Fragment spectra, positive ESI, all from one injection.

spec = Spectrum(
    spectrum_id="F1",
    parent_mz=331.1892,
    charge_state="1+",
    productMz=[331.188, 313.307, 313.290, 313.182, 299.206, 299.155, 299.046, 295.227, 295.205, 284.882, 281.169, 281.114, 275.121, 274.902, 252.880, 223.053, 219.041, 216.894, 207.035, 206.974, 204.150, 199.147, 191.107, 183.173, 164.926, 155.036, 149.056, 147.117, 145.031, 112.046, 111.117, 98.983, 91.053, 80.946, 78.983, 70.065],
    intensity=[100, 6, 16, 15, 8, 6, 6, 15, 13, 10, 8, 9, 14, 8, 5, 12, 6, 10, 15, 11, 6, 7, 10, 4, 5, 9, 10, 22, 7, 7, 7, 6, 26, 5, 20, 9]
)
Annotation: Precursor loses C5H8O4 to 199.147. No confident formula. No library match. Eluted at 15.9 min.

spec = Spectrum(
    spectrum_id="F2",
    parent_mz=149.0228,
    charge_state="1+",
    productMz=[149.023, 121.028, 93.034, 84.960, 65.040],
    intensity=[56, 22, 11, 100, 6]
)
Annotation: Ion formula probably C8H5O3+. Much of the strong signal is not assigned to this ion. Eluted at 15.8 min.

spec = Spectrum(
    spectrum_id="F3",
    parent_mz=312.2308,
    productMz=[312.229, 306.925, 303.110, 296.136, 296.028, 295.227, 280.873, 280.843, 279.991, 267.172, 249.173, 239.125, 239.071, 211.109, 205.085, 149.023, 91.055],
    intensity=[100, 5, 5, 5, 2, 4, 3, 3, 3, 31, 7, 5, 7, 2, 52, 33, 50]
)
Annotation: Precursor loses C2H7N to 267.172. No confident formula. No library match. Eluted at 15.8 min.

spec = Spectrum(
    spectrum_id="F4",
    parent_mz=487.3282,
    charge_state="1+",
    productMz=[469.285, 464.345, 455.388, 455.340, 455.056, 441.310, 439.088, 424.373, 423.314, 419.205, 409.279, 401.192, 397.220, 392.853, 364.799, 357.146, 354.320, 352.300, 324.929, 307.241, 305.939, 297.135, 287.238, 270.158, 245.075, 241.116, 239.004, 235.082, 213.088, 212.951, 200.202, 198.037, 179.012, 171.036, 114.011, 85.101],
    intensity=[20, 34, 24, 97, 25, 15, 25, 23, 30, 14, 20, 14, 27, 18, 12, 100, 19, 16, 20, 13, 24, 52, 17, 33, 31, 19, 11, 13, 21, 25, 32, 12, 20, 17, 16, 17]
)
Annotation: Precursor loses CH2O2 + H2O to 423.314, C6H6 to 409.279. No confident formula. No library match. Eluted at 15.9 min.

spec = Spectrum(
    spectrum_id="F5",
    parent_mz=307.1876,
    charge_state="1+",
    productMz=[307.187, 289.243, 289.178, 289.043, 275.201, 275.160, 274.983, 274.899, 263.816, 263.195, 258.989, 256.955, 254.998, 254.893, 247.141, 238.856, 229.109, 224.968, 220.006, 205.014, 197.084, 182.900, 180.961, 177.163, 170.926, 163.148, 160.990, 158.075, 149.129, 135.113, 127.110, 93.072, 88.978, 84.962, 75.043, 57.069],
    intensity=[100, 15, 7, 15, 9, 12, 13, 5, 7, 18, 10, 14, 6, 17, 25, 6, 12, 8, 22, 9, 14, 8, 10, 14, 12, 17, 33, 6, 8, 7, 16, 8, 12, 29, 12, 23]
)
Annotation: Precursor loses H2O to 289.178, CH4O to 275.160, CO2 to 263.195. No confident formula. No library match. Eluted at 15.9 min.

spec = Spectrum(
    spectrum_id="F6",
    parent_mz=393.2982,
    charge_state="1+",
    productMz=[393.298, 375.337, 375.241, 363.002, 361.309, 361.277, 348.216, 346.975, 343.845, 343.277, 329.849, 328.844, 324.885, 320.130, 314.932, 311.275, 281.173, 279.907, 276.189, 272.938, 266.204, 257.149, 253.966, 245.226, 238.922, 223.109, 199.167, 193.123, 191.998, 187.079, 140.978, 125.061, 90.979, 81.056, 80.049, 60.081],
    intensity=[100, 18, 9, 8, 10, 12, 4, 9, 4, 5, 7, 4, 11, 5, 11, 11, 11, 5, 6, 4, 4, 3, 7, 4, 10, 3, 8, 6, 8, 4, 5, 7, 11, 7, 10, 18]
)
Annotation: Ion formula probably C22H42NaO4+. Another ion of the same compound would help confirm this. Eluted at 15.8 min.

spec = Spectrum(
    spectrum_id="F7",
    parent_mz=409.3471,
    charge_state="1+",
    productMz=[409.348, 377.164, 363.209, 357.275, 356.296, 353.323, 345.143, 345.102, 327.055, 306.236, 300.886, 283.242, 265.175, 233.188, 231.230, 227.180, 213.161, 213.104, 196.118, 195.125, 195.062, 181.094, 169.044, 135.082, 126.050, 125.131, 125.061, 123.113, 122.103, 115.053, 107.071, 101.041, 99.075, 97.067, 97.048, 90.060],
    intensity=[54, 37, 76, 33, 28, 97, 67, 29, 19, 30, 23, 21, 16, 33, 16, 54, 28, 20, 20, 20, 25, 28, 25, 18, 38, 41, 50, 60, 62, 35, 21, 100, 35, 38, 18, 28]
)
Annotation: No confident formula. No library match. Eluted at 15.9 min.

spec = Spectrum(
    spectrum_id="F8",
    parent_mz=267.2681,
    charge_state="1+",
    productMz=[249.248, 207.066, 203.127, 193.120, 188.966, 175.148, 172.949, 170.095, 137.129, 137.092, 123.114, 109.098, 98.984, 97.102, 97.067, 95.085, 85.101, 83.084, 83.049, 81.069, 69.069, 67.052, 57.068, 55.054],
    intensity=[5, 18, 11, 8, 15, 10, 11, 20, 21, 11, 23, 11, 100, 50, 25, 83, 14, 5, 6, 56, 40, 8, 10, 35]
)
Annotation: No confident formula. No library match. Eluted at 15.9 min.

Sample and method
Instrument: 6545 Q-TOF LC/MS
Run details: run type: blank
Title: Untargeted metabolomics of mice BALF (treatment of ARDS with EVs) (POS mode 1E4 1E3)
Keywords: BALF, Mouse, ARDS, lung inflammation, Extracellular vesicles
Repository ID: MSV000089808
